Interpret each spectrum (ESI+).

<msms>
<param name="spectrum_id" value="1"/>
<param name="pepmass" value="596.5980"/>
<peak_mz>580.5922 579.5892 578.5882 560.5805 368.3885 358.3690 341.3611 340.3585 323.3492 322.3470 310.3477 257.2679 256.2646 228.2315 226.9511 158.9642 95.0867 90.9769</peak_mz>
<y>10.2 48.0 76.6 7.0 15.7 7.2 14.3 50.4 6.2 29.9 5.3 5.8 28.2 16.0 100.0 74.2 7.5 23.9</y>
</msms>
Ion formula C38H78NO3+; adduct and structure open. RT = 11.4 min

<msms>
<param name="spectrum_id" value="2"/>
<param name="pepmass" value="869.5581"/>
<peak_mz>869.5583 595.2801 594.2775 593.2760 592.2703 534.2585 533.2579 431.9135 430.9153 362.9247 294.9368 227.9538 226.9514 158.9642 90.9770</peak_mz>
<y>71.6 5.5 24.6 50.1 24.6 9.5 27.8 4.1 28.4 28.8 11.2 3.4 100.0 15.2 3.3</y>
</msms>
Tentative composition C55H73N4O5+. RT = 11.5 min

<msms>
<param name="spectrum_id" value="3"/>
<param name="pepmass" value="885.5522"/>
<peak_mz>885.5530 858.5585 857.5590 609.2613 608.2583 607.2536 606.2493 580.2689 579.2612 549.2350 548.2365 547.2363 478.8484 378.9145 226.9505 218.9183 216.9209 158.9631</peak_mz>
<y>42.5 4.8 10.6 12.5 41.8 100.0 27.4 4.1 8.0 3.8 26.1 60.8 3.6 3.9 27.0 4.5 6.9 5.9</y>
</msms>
C55H73N4O6+; most likely C55H72N4O6 as [M+H]+. No structure assigned. Class: Tetrapyrroles and derivatives. RT = 11.3 min.
Ranked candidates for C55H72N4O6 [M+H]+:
- C=CC1=C(C)C2=NC1=CC1=NC(=C(CC)C1=CO)C=c1[nH]c3c(c1C)C(=O)C(C(=O)OC)C=3C1=NC(=C2)C(C)C1CCC(=O)OCC=C(C)CCCC(C)CCCC(C)CCCC(C)C (30%)
- C=CC1=C(C)C2=NC1=CC1=NC(=CC3=NC4=C(C5=NC(=C2)C(C)C5CCC(=O)OCC=C(C)CCCC(C)CCCC(C)CCCC(C)C)C(O)(C(=O)OC)C(=O)C4=C3C)C(CC)=C1C (7%)
- C=CC1=C2C=C3N=C(C=c4[nH]c5c(c4C)C(=O)C(C(=O)OC)C=5C4=NC(=CC(=N2)C1=CO)C(C)C4CCC(=O)OCC=C(C)CCCC(C)CCCC(C)CCCC(C)C)C(CC)=C3C (4%)
- not listed (59%)
Peaks:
- 579.2612 = C34H35N4O5+
- 580.2689 = C36H38NO6+
- 606.2493 = C35H34N4O6+•
- 607.2536 = C35H35N4O6+
- 857.5590 = C54H73N4O5+ (loss of CO)
- 885.5530 = C55H73N4O6+ precursor

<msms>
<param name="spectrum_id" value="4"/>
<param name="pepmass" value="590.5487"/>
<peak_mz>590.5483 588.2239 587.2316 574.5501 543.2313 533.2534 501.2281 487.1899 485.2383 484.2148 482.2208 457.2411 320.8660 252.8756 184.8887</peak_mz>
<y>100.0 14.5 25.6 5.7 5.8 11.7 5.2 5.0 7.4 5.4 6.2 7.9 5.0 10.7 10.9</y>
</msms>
Ion formula C36H73NNaO3+; adduct and structure open. Another ion of the same compound would help confirm this. RT = 9.3 min

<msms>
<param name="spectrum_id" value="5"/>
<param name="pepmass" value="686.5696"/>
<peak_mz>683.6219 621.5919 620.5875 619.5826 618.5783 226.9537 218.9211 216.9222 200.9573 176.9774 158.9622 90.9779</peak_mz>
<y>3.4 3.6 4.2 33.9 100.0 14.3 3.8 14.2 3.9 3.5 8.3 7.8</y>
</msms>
Likely inorganic or metal-containing ion. RT = 11.4 min

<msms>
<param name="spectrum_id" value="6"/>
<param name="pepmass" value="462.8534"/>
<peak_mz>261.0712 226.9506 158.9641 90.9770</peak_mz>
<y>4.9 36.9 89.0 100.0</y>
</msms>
Reads as salt cluster ion (C4H8O10Cl2Na6K+). RT = 12.0 min

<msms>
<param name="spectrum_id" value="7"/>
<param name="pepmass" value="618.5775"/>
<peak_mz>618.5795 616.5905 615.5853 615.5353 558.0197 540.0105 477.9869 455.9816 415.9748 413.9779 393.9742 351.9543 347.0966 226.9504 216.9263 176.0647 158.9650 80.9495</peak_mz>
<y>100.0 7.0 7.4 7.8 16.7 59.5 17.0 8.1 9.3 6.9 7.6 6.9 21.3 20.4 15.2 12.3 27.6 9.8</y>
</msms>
Likely inorganic or metal-containing ion. RT = 11.5 min

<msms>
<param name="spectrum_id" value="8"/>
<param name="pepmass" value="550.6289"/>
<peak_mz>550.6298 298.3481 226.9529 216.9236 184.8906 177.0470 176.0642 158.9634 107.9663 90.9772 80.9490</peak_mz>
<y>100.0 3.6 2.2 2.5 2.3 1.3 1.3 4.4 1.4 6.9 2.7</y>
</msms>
Likely inorganic or metal-containing ion. RT = 11.1 min

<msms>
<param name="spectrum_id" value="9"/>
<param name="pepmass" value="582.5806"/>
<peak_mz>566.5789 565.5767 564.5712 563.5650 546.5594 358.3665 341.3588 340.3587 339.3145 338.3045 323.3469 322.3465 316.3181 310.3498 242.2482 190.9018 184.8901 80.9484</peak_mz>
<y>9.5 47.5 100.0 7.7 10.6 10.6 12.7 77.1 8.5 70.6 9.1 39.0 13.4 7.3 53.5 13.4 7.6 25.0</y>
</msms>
Precursor loses H2O to 564.5712, 2 H2O to 546.5594. Formula candidates: C37H76NO3+ (48% of fragment height). Top candidate: [M+H]+ of C37H75NO3. If C37H76NO3+: peaks explained: 564.5712 C37H74NO2+, 546.5594 C37H72NO+, 358.3665 C22H48NO2+, 340.3587 C22H46NO+, 322.3465 C22H44N+, 242.2482 C15H32NO+. RT = 10.5 min

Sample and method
Species: Kyphosus cinerascens
Acquired on: maXis
Preparation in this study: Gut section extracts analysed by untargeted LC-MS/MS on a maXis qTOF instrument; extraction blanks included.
Sample: treatment: wild diet; material: gut (foregut or midgut); setting: wild-caught
Title: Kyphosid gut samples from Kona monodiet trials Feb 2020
